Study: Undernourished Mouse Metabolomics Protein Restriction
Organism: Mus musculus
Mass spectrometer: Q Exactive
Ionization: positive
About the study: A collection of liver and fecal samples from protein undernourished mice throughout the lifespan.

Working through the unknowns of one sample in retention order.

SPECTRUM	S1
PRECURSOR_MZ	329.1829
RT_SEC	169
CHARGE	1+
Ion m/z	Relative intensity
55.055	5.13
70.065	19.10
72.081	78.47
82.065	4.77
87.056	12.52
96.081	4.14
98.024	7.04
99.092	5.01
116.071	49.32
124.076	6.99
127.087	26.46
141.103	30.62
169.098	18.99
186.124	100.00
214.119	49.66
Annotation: Tentatively Asn-Val-Pro, CC(C)C(NC(=O)C(N)CC(N)=O)C(=O)N1CCCC1C(=O)O or a related isomer (C14H24N4O5, [M+H]+). Likely class: Carboxylic acids and derivatives.
Candidates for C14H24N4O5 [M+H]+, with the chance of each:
  Asn-Val-Pro, CC(C)C(NC(=O)C(N)CC(N)=O)C(=O)N1CCCC1C(=O)O 62%
  other 38%
Peak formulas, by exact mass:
  214.119 C9H16N3O3+ loss of C5H9NO2
  186.124 C8H16N3O2+ loss of C6H9NO3
  169.098 C8H13N2O2+ loss of C6H12N2O3
  141.103 C7H13N2O+ loss of C7H12N2O4
  127.087 C6H11N2O+
  124.076 C7H10NO+
  116.071 C5H10NO2+
  99.092 C5H11N2+
  98.024 C4H4NO2+
  96.081 C6H10N+
  87.056 C3H7N2O+
  82.065 C5H8N+
  72.081 C4H10N+
  70.065 C4H8N+
  55.055 C4H7+

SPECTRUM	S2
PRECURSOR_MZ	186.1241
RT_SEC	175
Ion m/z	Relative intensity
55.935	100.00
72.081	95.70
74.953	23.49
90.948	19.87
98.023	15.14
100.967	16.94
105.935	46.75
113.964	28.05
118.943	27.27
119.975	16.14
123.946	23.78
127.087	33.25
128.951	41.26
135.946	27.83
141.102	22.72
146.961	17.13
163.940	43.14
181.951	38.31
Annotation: Ion formula probably C8H16N3O2+. A better scan would help confirm this. Much of the strong signal is not assigned to this ion.

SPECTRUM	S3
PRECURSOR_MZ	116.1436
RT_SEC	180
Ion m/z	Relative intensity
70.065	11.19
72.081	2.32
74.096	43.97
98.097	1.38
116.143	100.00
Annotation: C7H18N+; most likely C7H17N as [M+H]+. No structure assigned. Likely class: Organonitrogen compounds.
Peak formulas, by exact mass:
  116.143 precursor
  74.096 C4H12N+ loss of C3H6
  72.081 C4H10N+ loss of C3H8

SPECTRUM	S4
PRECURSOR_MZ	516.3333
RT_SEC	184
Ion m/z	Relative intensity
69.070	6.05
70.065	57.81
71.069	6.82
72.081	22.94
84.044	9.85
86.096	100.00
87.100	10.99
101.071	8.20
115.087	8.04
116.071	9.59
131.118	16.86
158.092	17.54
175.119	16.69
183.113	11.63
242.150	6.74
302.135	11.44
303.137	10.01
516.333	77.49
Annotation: Ion formula probably C22H43N8O6+. What was isolated is the M+1 isotope of that ion.

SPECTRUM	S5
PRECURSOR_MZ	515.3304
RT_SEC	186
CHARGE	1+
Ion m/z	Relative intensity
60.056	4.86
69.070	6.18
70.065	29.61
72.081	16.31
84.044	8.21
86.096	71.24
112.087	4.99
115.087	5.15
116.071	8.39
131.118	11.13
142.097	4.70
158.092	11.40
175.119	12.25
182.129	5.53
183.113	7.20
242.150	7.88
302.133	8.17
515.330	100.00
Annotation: C22H43N8O6+; most likely C22H42N8O6 as [M+H]+. No structure assigned.
Peak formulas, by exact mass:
  515.330 precursor
  302.133 C10H18N6O5+•
  242.150 C11H20N3O3+
  183.113 C9H15N2O2+
  182.129 C9H16N3O+
  175.119 C6H15N4O2+
  158.092 C6H12N3O2+
  142.097 C6H12N3O+
  131.118 C6H15N2O+
  116.071 C5H10NO2+
  115.087 C5H11N2O+
  112.087 C5H10N3+
  86.096 C5H12N+
  84.044 C4H6NO+
  72.081 C4H10N+
  70.065 C4H8N+
  69.070 C5H9+

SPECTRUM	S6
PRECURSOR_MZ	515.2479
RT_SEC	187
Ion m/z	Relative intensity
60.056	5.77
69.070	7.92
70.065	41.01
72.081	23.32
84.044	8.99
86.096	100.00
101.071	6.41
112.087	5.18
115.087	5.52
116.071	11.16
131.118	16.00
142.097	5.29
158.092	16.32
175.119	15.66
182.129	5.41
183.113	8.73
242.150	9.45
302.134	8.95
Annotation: C21H35N6O9+; most likely C21H34N6O9 as [M+H]+. No structure assigned. A better scan would help confirm this.
Candidates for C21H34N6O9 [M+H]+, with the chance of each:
  CC(C)C(NC(=O)C(N)CC(N)=O)C(=O)N1CCCC1C(=O)NCC(=O)NC(CCC(=O)O)C(=O)O (in silico) 15%
  other 85%
Peak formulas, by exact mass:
  302.134 C12H20N3O6+
  242.150 C11H20N3O3+
  183.113 C9H15N2O2+
  182.129 C9H16N3O+
  175.119 C6H15N4O2+
  158.092 C6H12N3O2+
  142.097 C6H12N3O+
  131.118 C6H15N2O+
  116.071 C5H10NO2+
  115.087 C5H11N2O+
  112.087 C5H10N3+
  101.071 C4H9N2O+
  86.096 C5H12N+
  84.044 C4H6NO+
  72.081 C4H10N+
  70.065 C4H8N+
  69.070 C5H9+

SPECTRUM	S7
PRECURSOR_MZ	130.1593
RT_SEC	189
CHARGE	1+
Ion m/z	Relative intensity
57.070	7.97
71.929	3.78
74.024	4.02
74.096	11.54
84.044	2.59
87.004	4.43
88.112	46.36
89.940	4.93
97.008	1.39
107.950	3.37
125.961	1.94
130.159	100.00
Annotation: Ion formula probably C8H20N+. Likely class: Organonitrogen compounds.
Peak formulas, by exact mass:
  130.159 precursor
  88.112 C5H14N+ loss of C3H6
  74.096 C4H12N+ loss of C4H8
  57.070 C4H9+ loss of C4H11N

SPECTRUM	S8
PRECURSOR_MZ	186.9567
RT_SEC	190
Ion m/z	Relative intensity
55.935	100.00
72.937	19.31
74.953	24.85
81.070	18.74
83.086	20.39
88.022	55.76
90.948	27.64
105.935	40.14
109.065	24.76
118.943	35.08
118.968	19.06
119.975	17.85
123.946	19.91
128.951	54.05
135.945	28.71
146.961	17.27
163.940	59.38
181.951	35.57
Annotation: Likely inorganic or metal-containing ion.

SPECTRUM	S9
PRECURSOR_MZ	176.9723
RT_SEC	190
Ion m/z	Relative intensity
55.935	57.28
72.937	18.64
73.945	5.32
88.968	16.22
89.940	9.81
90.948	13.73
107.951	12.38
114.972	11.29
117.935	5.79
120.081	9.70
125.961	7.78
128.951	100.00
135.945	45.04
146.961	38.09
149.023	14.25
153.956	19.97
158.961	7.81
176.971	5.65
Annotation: Likely inorganic or metal-containing ion.

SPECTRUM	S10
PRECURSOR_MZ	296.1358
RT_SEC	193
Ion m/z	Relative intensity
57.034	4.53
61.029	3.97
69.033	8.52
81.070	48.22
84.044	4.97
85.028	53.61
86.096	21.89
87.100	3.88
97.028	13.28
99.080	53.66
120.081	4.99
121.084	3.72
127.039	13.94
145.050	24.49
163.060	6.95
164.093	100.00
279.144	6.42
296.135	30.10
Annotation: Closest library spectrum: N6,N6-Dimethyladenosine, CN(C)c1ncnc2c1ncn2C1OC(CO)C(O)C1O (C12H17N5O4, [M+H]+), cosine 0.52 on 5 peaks; too weak to name it. Ranked ion formulas (unconfirmed): C12H18N5O4+ 0.88. If right, neutral C12H17N5O4, [M+H]+. Assuming C12H18N5O4+: peaks explained: 164.093 C7H10N5+, 145.050 C6H9O4+, 127.039 C6H7O3+, 120.081 C8H10N+, 99.080 C6H11O+, 97.028 C5H5O2+, 86.096 C5H12N+, 85.028 C4H5O2+, 84.044 C4H6NO+, 81.070 C6H9+, 69.033 C4H5O+, 57.034 C3H5O+. Neutral losses: C5H8O4 to 164.093.

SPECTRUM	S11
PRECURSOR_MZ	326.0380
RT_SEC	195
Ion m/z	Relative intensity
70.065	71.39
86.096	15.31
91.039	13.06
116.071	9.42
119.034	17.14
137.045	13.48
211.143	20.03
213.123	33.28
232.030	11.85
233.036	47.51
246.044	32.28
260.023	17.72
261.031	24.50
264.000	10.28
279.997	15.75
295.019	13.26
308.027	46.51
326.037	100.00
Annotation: [M+H]+ of C11H11N5O3S2; best candidate, uncertain: Urothion, CSc1c(C(O)CO)sc2nc3nc(N)[nH]c(=O)c3nc12.
Candidates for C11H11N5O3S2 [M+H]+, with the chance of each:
  Urothion, CSc1c(C(O)CO)sc2nc3nc(N)[nH]c(=O)c3nc12 68%
  other 32%
Peak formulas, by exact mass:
  326.037 precursor
  308.027 C11H10N5O2S2+ loss of H2O
  295.019 C10H9N5O2S2+•
  264.000 C9H6N5OS2+ loss of C2H6O2
  261.031 C10H7N5O2S+•
  260.023 C10H6N5O2S+ loss of CH6OS
  246.044 C10H8N5OS+ loss of CH4O2S
  233.036 C9H7N5OS+•
  232.030 C9H6N5OS+ loss of C2H6O2S
  137.045 C5H5N4O+ loss of C6H7NO2S2
  91.039 C3H7O3+
  70.065 C4H8N+

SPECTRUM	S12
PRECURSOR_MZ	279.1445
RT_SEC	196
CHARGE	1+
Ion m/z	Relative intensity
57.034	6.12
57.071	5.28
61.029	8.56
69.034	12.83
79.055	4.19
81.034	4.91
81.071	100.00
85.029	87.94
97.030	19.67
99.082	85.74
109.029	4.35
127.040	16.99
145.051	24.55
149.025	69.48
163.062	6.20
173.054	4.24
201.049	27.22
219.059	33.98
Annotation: The ion is C12H23O7+. Another ion of the same compound would help confirm this.

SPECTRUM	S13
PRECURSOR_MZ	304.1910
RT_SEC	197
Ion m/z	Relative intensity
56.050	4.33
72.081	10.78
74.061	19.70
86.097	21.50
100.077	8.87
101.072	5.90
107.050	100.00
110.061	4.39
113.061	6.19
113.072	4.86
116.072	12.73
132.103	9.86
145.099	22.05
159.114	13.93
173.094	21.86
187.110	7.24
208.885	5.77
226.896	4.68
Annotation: Ion formula probably C18H26NO3+. A better scan would help confirm this.

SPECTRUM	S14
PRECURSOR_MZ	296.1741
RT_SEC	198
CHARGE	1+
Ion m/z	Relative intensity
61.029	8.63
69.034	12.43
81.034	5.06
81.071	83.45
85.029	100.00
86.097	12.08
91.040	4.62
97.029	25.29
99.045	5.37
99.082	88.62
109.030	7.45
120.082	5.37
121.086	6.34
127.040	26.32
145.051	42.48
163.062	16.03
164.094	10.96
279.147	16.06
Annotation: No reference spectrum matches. Formula: undetermined. Neutral losses: NH3 to 279.147. By mass alone: 121.086 C5H13O3+.

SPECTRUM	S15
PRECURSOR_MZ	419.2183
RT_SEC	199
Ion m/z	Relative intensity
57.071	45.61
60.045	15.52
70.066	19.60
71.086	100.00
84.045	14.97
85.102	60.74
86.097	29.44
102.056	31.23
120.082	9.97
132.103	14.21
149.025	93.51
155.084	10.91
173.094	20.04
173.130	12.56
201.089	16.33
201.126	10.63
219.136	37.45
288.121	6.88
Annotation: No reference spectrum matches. Formula: undetermined. By mass alone: 70.066 C4H8N+.

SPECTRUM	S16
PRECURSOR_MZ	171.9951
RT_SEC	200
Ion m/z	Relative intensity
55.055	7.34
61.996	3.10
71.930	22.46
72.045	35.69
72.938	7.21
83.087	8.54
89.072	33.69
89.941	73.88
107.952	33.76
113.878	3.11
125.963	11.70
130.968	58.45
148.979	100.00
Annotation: Likely inorganic or metal-containing ion.

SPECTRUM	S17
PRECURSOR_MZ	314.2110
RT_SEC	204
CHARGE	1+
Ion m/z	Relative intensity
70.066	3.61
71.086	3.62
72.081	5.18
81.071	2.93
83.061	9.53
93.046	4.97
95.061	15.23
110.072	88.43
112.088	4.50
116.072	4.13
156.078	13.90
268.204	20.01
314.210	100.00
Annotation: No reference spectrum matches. Ranked ion formulas (unconfirmed): C20H28NO2+ 0.62. If right, neutral C20H27NO2, [M+H]+. Assuming C20H28NO2+: fragment formulas: 72.081 C4H10N+, 71.086 C5H11+, 70.066 C4H8N+. Neutral losses: CH2O2 to 268.204.

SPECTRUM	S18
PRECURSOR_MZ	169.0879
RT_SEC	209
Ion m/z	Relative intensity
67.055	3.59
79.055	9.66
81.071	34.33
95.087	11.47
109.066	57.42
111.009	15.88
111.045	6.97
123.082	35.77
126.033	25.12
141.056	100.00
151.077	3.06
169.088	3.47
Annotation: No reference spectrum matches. Formula: undetermined. Neutral losses: C2H4 to 141.056, CH2O2 to 123.082, C2H4O2 to 109.066, C2H2O3 to 95.087.

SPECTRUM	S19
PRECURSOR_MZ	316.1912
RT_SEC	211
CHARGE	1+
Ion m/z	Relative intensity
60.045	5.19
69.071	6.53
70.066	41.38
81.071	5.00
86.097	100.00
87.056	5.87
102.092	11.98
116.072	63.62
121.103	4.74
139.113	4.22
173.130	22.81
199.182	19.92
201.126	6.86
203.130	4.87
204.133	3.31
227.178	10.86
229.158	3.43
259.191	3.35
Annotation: Ion formula probably C19H26NO3+. The call may need more than this one scan.
Candidates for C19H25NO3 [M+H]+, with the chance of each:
  Aculene A, CCC1=CC(=O)C2(C)C1=CC=C(C)CC2OC(=O)C1CCCN1 21%
  other 79%
Peak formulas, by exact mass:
  86.097 C5H12N+
  81.071 C6H9+
  70.066 C4H8N+
  69.071 C5H9+
  60.045 C2H6NO+

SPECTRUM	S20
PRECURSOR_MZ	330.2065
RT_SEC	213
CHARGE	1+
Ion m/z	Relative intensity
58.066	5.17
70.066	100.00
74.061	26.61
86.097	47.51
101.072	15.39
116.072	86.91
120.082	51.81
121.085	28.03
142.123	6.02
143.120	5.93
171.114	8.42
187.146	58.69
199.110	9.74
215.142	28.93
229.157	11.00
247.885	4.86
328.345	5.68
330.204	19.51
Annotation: Ion formula probably C20H28NO3+.

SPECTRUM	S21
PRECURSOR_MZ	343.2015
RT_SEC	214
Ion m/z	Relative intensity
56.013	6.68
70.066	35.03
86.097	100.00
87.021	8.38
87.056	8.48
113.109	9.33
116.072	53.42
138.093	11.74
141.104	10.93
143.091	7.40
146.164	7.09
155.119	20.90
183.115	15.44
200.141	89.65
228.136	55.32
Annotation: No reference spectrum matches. Formula: undetermined. By mass alone: 87.056 C3H7N2O+, 70.066 C4H8N+, 56.013 C2H2NO+.

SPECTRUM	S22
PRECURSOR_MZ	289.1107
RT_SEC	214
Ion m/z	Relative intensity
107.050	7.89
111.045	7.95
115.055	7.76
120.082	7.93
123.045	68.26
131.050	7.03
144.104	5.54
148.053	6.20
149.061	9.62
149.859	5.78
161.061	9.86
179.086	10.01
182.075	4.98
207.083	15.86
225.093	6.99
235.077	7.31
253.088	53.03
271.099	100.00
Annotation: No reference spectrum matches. Formula: undetermined. Neutral losses: H2O to 271.099, 2 H2O to 253.088.

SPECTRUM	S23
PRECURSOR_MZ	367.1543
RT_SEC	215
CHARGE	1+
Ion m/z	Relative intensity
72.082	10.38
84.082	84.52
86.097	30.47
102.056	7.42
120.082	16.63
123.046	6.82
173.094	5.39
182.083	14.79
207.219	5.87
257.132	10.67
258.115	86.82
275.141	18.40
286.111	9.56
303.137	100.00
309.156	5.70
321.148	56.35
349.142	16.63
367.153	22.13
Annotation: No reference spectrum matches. Formula: undetermined. Neutral losses: H2O to 349.142, CH2O2 to 321.148, CH2O2 + H2O to 303.137.

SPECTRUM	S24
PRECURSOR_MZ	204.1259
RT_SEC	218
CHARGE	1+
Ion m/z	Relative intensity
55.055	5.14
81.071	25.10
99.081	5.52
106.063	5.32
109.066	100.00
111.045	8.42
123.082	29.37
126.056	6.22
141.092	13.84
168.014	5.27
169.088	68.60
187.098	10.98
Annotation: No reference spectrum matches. Formula: undetermined. Neutral losses: NH3 to 187.098, H2O + NH3 to 169.088.

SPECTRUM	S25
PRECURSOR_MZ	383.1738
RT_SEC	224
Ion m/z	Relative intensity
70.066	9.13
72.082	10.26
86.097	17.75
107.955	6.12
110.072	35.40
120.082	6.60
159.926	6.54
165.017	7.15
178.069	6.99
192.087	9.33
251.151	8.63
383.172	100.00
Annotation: Ion formula probably C20H28KN2O3+. Another ion of the same compound would help confirm this.
Peak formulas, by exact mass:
  383.172 precursor
  251.151 C12H24KN2O+ loss of C8H4O2
  86.097 C5H12N+
  72.082 C4H10N+
  70.066 C4H8N+
